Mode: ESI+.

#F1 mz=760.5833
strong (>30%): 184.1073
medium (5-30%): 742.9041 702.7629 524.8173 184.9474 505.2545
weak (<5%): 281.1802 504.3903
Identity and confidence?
Ion formula probably C42H83NO8P+. A better scan would help confirm this. Much of the strong signal is not assigned to this ion. Retention time: 78.0 min.

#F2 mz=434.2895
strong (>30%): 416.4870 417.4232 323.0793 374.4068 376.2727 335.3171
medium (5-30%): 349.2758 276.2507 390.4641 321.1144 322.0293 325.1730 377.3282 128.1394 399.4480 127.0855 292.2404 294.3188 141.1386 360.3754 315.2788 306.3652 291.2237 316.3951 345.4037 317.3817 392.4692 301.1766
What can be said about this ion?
Ion formula probably C25H40NO5+. Much of the strong signal is not assigned to this ion. Retention time: 78.5 min.

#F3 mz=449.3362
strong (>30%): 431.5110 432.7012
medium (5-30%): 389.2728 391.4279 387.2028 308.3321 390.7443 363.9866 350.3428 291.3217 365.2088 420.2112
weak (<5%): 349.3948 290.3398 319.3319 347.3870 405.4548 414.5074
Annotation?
Ion formula probably C26H45N2O4+. Much of the strong signal is not assigned to this ion. Retention time: 77.8 min.

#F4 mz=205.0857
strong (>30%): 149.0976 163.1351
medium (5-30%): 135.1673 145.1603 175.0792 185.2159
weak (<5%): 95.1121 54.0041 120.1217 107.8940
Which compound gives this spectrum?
Ion formula probably C12H13O3+. Much of the strong signal is not assigned to this ion. Retention time: 78.2 min.

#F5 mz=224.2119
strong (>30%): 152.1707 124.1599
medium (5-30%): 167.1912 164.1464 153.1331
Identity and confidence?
The ion is C13H26N3+. A better scan would help confirm this. Much of the strong signal is not assigned to this ion. Retention time: 78.3 min.

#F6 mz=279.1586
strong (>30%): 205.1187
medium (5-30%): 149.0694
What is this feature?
Ion formula probably C16H23O4+. A better scan would help confirm this. Much of the strong signal is not assigned to this ion. Retention time: 77.9 min.

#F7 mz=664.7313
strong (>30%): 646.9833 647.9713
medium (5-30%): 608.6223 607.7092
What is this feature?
Likely inorganic or metal-containing ion. Retention time: 78.7 min.

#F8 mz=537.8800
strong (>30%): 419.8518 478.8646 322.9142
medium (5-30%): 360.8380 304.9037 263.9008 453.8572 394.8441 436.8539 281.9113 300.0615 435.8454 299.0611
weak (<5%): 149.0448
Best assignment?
Likely inorganic or metal-containing ion. Retention time: 77.9 min.

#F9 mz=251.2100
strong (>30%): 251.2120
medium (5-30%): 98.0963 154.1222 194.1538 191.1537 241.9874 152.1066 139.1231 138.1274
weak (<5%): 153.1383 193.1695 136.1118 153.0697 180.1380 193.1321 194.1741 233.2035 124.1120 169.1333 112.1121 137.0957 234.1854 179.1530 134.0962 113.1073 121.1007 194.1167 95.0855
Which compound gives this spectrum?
Formula candidates: C15H27N2O+ 0.74. The first would be C15H26N2O as [M+H]+. Assuming C15H27N2O+: peaks explained: 234.1854 C15H24NO+, 194.1538 C12H20NO+, 193.1695 C12H21N2+, 193.1321 C11H17N2O+, 191.1537 C12H19N2+, 180.1380 C11H18NO+, 179.1530 C11H19N2+, 169.1333 C9H17N2O+, 154.1222 C9H16NO+, 153.1383 C9H17N2+, 152.1066 C9H14NO+, 139.1231 C8H15N2+, 138.1274 C9H16N+, 137.0957 C9H13O+, 136.1118 C9H14N+, 134.0962 C9H12N+, 124.1120 C8H14N+, 121.1007 C9H13+, 113.1073 C6H13N2+, 112.1121 C7H14N+, 98.0963 C6H12N+, 95.0855 C7H11+. Retention time: 78.5 min.

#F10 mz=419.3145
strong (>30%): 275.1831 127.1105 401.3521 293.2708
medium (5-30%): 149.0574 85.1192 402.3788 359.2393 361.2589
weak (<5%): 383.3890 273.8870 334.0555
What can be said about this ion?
Ion formula probably C26H43O4+. A better scan would help confirm this. Much of the strong signal is not assigned to this ion. Retention time: 78.6 min.

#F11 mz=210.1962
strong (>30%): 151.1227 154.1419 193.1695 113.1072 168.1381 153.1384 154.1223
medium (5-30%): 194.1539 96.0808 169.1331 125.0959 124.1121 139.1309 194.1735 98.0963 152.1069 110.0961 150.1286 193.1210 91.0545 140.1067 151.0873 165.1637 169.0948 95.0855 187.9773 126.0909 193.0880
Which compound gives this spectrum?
C12H24N3+; most likely C12H23N3 as [M+H]+. No structure assigned. A better scan would help confirm this. Retention time: 78.3 min.
Assigned peaks: m/z 91.0545 C7H7+; m/z 95.0855 C7H11+; m/z 96.0808 C6H10N+; m/z 98.0963 C6H12N+; m/z 110.0961 C7H12N+; m/z 113.1072 C6H13N2+ (loss of C6H11N); m/z 124.1121 C8H14N+ (loss of C4H10N2); m/z 150.1286 C10H16N+ (loss of C2H8N2); m/z 151.1227 C9H15N2+ (loss of C3H9N); m/z 153.1384 C9H17N2+ (loss of C3H7N); m/z 193.1695 C12H21N2+ (loss of NH3)

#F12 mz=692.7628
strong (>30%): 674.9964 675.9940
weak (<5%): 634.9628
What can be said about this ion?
Likely inorganic or metal-containing ion. A better scan would help confirm this. Retention time: 78.5 min.

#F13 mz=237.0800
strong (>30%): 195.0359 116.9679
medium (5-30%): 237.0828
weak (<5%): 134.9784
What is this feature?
Likely calcium adduct ion: CaC8H21O3S+. Retention time: 77.9 min.

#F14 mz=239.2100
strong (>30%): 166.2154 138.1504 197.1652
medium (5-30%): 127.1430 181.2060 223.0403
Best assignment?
The ion is C14H27N2O+. A better scan would help confirm this. Much of the strong signal is not assigned to this ion. Retention time: 78.2 min.

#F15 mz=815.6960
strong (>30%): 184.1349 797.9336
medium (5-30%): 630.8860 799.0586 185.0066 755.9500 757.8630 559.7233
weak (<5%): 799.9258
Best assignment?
The ion is C47H96N2O6P+. A better scan would help confirm this. Retention time: 78.7 min.

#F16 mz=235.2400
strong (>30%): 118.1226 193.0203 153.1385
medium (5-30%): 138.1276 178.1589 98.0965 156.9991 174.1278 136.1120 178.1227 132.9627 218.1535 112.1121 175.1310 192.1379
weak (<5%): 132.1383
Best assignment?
The ion at 118.1226 would be the monomer if this is a proton-bound dimer. Retention time: 78.5 min.

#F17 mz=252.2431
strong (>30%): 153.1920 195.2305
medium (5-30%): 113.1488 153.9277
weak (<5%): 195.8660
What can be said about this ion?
The ion is C15H30N3+. A better scan would help confirm this. Much of the strong signal is not assigned to this ion. Retention time: 78.1 min.

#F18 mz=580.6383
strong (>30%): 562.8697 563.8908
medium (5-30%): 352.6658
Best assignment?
Ion formula probably C39H82NO+. Retention time: 78.2 min.

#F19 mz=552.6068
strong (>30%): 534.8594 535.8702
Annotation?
Ion formula probably C37H78NO+. A better scan would help confirm this. Retention time: 78.2 min.

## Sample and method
Organism: Homo sapiens
Instrument: LTQ Orbitrap Velos
Preparation in this study: MPLEx chloroform/methanol extraction of cell monolayers; lipid (organic) phase analysed by LC-MS/MS on an LTQ Orbitrap Velos, positive mode, HSS T3 column.
Treatment: icMERS-CoV infection
Time: 0 h
Method: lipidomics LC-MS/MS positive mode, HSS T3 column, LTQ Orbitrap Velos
Material: primary human airway epithelial cells
Dataset: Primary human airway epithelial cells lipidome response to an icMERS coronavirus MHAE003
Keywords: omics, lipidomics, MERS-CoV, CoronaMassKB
